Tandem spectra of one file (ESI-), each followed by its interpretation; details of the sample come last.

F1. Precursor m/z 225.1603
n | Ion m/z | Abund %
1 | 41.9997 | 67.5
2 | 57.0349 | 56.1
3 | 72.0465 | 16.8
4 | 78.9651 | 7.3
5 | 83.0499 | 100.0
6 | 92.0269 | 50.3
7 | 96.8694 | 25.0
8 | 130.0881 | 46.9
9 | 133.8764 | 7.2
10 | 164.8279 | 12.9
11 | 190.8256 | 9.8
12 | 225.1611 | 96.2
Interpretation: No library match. Candidate ion formulas, none certain: C12H21N2O2-, score 0.78. If right, neutral C12H22N2O2, [M-H]-. Assuming C12H21N2O2-: peaks explained: 130.0881 C6H12NO2-, 83.0499 C5H7O-, 72.0465 C3H6NO-, 57.0349 C3H5O-, 41.9997 CNO-. RT = 458 s CE 20.

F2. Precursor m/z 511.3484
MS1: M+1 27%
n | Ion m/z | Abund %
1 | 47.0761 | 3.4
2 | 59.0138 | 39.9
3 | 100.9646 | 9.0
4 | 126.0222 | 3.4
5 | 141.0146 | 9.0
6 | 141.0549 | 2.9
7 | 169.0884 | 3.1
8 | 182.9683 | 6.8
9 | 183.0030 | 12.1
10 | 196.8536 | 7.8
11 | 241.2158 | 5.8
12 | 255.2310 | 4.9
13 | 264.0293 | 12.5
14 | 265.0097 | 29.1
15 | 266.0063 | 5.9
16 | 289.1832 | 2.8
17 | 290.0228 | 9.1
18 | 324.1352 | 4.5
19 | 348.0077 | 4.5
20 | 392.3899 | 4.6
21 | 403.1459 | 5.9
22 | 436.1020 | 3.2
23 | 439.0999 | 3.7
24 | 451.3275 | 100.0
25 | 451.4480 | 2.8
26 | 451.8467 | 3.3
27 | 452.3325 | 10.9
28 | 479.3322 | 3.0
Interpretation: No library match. No formula scored well. Losses from the precursor: C2H4O2 to 451.3275. RT = 459 s CE 20.

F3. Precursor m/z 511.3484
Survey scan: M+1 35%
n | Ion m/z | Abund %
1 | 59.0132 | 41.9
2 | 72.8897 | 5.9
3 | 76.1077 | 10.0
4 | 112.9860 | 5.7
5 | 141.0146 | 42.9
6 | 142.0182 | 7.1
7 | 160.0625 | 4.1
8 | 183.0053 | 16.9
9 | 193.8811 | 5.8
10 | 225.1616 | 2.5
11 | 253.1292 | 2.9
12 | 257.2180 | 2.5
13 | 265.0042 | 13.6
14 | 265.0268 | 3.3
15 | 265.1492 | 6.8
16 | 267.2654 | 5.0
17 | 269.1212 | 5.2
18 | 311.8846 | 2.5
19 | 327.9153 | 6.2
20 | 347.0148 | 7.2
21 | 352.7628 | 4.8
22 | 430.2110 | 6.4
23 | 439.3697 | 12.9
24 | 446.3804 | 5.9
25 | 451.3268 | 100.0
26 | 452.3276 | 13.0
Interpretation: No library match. No formula scored well. Losses from the precursor: C2H4O2 to 451.3268. RT = 463 s CE 20.

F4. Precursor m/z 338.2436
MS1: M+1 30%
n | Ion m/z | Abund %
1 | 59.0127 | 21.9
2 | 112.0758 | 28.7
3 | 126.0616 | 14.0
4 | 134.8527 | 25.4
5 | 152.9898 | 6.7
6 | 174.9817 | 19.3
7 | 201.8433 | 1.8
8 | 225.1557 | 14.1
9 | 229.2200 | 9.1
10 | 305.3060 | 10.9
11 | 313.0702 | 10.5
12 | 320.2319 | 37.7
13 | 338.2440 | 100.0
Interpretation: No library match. No formula scored well. Losses from the precursor: H2O to 320.2319. RT = 463 s CE 20.

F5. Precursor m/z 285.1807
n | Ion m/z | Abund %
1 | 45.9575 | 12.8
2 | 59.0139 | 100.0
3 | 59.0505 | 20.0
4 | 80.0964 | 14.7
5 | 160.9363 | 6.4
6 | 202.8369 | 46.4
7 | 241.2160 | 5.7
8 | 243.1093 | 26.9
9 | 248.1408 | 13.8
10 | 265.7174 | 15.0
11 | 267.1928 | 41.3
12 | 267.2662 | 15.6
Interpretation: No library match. No formula scored well. RT = 464 s CE 20.

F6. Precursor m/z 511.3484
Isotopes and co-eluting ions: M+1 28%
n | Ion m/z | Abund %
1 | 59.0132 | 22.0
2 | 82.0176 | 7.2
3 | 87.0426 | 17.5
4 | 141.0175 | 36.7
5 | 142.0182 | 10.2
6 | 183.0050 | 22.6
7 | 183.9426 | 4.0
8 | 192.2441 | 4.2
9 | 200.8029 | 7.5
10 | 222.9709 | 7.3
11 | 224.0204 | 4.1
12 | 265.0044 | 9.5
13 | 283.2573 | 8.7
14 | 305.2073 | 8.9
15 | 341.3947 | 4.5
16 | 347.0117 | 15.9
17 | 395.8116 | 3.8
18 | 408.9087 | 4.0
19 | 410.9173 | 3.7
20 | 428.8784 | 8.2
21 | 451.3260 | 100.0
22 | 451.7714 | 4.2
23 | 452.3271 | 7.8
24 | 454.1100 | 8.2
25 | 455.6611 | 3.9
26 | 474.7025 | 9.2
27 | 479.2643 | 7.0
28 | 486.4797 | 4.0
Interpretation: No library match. No formula scored well. Losses from the precursor: C2H4O2 to 451.3260. RT = 468 s CE 20.

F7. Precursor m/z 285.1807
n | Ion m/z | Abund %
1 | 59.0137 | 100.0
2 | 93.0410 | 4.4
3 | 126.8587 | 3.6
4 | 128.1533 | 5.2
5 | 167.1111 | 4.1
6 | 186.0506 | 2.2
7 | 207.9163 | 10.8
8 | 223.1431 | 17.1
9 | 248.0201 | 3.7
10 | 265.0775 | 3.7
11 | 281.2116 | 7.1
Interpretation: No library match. Candidate ion formulas, none certain: C14H25N2O4-, score 0.17. RT = 468 s CE 20.

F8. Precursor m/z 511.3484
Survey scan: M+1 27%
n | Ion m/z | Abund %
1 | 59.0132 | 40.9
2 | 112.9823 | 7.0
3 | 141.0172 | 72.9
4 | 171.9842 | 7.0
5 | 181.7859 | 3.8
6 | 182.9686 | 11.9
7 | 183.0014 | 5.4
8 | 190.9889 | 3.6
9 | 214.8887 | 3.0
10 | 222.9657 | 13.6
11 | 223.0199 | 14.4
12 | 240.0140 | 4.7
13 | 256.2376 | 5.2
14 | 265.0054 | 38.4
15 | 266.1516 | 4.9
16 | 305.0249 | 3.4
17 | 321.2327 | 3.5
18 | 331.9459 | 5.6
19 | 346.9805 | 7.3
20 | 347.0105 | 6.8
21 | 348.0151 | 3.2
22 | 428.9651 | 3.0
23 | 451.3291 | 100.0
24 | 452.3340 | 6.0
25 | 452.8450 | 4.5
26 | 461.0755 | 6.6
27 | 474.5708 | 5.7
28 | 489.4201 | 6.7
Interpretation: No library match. No formula scored well. Losses from the precursor: C2H4O2 to 451.3291. RT = 472 s CE 20.

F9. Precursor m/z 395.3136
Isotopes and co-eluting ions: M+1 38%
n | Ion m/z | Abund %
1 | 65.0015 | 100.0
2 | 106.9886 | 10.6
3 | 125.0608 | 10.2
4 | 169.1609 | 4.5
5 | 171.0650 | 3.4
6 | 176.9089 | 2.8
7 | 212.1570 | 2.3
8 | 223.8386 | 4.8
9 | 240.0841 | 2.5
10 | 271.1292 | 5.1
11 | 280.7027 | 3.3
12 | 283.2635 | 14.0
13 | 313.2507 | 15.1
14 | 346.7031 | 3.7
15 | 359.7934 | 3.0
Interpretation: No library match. Candidate ion formulas, none certain: C24H43O4-, score 0.45. RT = 473 s CE 20.

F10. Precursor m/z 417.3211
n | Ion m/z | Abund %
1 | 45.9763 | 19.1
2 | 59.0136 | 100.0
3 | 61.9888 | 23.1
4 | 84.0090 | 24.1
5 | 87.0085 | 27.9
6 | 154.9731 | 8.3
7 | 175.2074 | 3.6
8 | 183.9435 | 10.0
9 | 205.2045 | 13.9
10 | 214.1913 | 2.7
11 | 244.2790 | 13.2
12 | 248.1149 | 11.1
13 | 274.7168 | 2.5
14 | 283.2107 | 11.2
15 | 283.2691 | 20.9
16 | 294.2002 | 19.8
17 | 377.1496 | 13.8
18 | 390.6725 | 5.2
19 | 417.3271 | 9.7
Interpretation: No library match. No formula scored well. RT = 474 s CE 20.

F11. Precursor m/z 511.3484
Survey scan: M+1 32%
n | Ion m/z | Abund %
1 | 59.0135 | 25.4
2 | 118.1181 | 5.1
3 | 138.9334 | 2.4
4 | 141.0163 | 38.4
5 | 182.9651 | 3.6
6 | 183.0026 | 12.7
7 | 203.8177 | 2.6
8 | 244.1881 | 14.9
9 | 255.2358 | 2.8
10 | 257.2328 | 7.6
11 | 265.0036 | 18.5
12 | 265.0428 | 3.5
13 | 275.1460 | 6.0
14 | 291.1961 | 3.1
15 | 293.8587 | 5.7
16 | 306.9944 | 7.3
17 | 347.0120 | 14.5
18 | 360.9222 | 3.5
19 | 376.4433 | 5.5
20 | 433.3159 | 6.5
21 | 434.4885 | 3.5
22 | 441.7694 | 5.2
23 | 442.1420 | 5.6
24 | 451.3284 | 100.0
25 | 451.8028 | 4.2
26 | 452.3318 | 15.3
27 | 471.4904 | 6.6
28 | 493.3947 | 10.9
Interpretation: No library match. No formula scored well. Losses from the precursor: C2H4O2 to 451.3284. RT = 475 s CE 20.

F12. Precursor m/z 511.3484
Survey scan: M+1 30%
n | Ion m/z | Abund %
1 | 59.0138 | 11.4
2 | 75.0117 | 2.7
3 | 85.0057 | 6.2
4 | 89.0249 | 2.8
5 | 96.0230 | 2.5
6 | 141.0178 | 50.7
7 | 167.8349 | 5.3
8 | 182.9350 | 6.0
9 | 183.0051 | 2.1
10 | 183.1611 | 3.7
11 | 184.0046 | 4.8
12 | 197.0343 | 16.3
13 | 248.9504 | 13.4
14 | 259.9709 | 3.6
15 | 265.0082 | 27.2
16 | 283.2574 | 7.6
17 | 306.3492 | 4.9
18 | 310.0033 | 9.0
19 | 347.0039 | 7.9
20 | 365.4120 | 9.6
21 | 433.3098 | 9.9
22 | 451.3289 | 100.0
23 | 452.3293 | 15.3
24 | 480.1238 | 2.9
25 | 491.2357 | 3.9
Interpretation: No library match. No formula scored well. Losses from the precursor: C2H4O2 to 451.3289. RT = 479 s CE 20.

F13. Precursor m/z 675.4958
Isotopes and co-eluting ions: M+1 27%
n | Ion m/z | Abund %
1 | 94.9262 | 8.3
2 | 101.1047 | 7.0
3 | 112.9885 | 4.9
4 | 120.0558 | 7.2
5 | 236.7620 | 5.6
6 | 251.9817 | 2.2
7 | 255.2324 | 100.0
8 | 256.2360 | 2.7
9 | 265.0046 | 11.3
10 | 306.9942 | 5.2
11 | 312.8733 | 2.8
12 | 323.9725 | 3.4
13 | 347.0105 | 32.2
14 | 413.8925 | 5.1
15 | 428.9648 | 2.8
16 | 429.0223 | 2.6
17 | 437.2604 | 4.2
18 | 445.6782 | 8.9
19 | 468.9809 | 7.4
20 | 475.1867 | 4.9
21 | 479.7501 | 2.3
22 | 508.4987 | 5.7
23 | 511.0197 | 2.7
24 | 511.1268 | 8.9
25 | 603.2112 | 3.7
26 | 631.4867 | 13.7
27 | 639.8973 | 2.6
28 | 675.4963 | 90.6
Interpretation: Tentatively 1,2-dipalmitoyl-glycero-3-phosphoethanol, CCCCCCCCCCCCCCCC(=O)OCC(COP(=O)(O)OCC)OC(=O)CCCCCCCCCCCCCCC or a related isomer (C37H73O8P, [M-H]-). Class: Glycerophospholipids. Estimated probability 0.57. RT = 484 s CE 20.
Peak assignments: m/z 675.4963 precursor; m/z 255.2324 C16H31O2-; m/z 112.9885 C4HO4-

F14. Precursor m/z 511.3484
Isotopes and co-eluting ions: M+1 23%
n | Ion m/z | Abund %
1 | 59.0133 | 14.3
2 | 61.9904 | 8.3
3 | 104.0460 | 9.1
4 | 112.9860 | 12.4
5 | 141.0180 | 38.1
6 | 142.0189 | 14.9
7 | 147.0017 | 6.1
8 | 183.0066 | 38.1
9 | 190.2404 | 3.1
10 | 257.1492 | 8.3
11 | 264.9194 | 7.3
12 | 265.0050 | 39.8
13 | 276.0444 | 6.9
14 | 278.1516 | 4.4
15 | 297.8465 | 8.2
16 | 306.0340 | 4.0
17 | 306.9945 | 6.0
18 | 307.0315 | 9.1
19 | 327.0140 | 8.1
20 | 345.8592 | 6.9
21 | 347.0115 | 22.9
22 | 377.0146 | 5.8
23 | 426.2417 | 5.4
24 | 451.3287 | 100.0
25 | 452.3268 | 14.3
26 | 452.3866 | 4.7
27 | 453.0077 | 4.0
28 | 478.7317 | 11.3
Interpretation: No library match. No formula scored well. Losses from the precursor: C2H4O2 to 451.3287. RT = 485 s CE 20.

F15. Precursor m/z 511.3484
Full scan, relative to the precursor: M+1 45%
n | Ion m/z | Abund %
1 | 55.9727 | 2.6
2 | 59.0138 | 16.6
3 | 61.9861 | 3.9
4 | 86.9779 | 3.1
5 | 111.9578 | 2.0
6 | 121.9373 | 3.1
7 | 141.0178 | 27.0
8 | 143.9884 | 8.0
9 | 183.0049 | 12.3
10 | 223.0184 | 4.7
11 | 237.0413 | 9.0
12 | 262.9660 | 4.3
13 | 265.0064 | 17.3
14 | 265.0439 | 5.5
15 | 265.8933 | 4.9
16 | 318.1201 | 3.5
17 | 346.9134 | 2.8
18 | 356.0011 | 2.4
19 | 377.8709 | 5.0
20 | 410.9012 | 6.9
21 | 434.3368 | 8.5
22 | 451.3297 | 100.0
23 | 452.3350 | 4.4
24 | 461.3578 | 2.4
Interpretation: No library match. No formula scored well. Losses from the precursor: C2H4O2 to 451.3297. RT = 490 s CE 20.

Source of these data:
Study organism: Mesocricetus auratus
Instrument: Agilent 6545 QTOF
Sample: material: Brain; chromatography: Reversed phase; Agilent InfinityLab Poroshell 120 EC-C18 (100 x 3mm,2.7um)
Study: Advanced Lipidomics Using UHPLC-ESI-QTOF-MS/MS Reveals Novel Lipids in Hibernating Syrian Hamsters
